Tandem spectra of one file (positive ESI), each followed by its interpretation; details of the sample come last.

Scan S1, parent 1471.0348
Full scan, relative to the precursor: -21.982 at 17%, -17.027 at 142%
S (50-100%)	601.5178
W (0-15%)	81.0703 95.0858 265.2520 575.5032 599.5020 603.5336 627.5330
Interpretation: Composition C81H150NO17P2+; not identified further. Much of the strong signal is not assigned to this ion. tR 16.5 min. Energy setting: 25.

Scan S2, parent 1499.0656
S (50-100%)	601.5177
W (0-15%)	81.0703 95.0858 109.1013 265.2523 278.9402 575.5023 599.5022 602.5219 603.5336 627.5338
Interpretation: Ion formula probably C83H154NO17P2+. Much of the strong signal is not assigned to this ion. tR 16.5 min. Energy setting: 25.

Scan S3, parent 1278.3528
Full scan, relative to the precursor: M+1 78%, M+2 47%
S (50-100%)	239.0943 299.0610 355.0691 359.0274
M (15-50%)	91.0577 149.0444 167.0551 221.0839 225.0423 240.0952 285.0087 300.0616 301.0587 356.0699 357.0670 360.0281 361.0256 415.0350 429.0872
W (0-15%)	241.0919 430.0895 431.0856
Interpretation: Likely siloxane background ion. tR 16.7 min. Energy setting: 25.

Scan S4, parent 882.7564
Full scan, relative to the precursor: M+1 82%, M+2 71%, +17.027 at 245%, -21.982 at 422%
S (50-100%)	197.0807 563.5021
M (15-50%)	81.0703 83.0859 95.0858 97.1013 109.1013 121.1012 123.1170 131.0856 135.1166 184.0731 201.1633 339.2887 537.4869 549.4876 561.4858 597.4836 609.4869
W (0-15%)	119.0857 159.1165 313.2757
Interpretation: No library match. No formula scored well. Small ions: 159.1165 C12H15+, 135.1166 C10H15+, 131.0856 C10H11+, 123.1170 C9H15+, 121.1012 C9H13+, 119.0857 C9H11+, 109.1013 C8H13+, 97.1013 C7H13+, 95.0858 C7H11+, 83.0859 C6H11+, 81.0703 C6H9+. tR 16.7 min. Energy setting: 25.

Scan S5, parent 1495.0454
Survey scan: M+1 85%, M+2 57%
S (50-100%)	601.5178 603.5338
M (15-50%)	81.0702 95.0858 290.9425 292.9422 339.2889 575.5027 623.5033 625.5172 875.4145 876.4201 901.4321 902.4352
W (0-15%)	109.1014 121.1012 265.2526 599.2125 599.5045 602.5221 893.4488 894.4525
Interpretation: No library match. No formula scored well. Small ions: 121.1012 C9H13+, 109.1014 C8H13+, 95.0858 C7H11+, 81.0702 C6H9+. tR 16.5 min. Energy setting: 25.

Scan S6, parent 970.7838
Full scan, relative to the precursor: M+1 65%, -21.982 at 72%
S (50-100%)	184.0729
M (15-50%)	625.5176
W (0-15%)	81.0703 86.0968 91.0545 95.0857 119.0855 185.0765 339.2891 623.5015 649.5186
Interpretation: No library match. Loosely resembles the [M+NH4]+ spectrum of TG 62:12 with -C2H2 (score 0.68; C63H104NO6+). No formula scored well. Small ions: 119.0855 C9H11+, 95.0857 C7H11+, 81.0703 C6H9+. tR 16.6 min. Energy setting: 25.

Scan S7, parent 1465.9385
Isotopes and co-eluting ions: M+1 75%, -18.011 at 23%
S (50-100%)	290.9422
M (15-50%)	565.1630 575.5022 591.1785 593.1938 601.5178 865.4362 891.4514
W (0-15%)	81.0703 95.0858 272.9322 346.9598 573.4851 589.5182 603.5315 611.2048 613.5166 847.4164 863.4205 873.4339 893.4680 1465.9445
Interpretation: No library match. No formula scored well. Small ions: 95.0858 C7H11+, 81.0703 C6H9+. tR 16.5 min. Energy setting: 25.

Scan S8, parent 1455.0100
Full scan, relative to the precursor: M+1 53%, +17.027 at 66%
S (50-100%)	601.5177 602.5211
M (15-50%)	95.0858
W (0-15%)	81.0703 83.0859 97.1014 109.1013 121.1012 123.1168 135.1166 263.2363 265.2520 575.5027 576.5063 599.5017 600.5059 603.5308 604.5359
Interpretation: Composition C81H147O17P2+; not identified further. The selected precursor is its M+1 isotope peak. tR 16.4 min. Energy setting: 25.

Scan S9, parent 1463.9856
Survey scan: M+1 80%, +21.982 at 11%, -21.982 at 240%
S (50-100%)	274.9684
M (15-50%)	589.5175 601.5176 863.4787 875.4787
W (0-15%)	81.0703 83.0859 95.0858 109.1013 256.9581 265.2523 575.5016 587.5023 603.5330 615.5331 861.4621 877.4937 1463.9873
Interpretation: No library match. No formula scored well. Small ions: 95.0858 C7H11+, 81.0703 C6H9+. tR 16.6 min. Energy setting: 25.

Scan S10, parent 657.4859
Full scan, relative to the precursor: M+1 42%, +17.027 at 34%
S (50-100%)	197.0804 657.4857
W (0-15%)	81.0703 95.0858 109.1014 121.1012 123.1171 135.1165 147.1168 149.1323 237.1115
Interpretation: Ion formula probably C44H65O4+. tR 16.4 min. Energy setting: 25.
Annotated peaks: 657.4857 C44H65O4+ precursor; 237.1115 C13H17O4+; 197.0804 C10H13O4+; 149.1323 C11H17+; 147.1168 C11H15+; 135.1165 C10H15+; 123.1171 C9H15+; 121.1012 C9H13+; 109.1014 C8H13+; 95.0858 C7H11+; 81.0703 C6H9+

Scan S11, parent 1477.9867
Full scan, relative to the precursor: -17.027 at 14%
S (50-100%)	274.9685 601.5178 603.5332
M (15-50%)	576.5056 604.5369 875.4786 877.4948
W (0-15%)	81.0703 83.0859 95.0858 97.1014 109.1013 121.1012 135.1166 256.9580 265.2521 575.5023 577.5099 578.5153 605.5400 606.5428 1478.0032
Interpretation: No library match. No formula scored well. Small ions: 109.1013 C8H13+, 97.1014 C7H13+, 95.0858 C7H11+, 83.0859 C6H11+, 81.0703 C6H9+. tR 16.7 min. Energy setting: 25.

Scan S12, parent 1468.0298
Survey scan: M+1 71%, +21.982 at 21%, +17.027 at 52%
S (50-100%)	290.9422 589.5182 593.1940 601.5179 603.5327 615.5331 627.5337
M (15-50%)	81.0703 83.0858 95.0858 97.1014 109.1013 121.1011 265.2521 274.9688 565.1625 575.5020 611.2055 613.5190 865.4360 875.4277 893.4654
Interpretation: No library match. No formula scored well. Small ions: 121.1011 C9H13+, 109.1013 C8H13+, 97.1014 C7H13+, 95.0858 C7H11+, 83.0858 C6H11+, 81.0703 C6H9+. tR 16.7 min. Energy setting: 25.

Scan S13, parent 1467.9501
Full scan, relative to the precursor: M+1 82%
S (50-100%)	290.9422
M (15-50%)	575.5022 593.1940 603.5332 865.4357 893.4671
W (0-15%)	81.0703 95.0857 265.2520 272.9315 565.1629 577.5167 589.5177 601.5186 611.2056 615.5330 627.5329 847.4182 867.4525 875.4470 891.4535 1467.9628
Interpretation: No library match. No formula scored well. Small ions: 95.0857 C7H11+, 81.0703 C6H9+. tR 16.8 min. Energy setting: 25.

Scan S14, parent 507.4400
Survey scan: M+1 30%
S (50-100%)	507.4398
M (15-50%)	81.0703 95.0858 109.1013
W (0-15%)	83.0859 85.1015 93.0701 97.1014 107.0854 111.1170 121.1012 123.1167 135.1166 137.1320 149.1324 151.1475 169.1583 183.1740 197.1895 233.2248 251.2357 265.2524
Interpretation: Composition C32H59O4+; not identified further. This scan alone may not settle the call. tR 16.7 min. Energy setting: 25.
Annotated peaks: 507.4398 C32H59O4+ precursor; 265.2524 C18H33O+; 197.1895 C13H25O+; 183.1740 C12H23O+; 169.1583 C11H21O+; 151.1475 C11H19+; 149.1324 C11H17+; 137.1320 C10H17+; 135.1166 C10H15+; 123.1167 C9H15+; 121.1012 C9H13+; 111.1170 C8H15+; 109.1013 C8H13+; 107.0854 C8H11+; 97.1014 C7H13+; 95.0858 C7H11+; 93.0701 C7H9+; 85.1015 C6H13+; 83.0859 C6H11+; 81.0703 C6H9+

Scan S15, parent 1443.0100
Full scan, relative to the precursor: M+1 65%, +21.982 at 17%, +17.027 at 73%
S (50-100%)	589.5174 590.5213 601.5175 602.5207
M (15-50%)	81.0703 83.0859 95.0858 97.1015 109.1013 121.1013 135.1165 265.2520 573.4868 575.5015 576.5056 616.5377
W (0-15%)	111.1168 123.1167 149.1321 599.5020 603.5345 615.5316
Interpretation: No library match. No formula scored well. Small ions: 149.1321 C11H17+, 135.1165 C10H15+, 123.1167 C9H15+, 121.1013 C9H13+, 111.1168 C8H15+, 109.1013 C8H13+, 97.1015 C7H13+, 95.0858 C7H11+, 83.0859 C6H11+, 81.0703 C6H9+. tR 16.6 min. Energy setting: 25.

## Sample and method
Source: Homo sapiens
Instrument: ABI Sciex 6600 TripleTOF
Strain: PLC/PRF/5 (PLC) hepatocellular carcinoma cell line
Material: Cultured cells
Genotype: circLARP2 knockout
Sample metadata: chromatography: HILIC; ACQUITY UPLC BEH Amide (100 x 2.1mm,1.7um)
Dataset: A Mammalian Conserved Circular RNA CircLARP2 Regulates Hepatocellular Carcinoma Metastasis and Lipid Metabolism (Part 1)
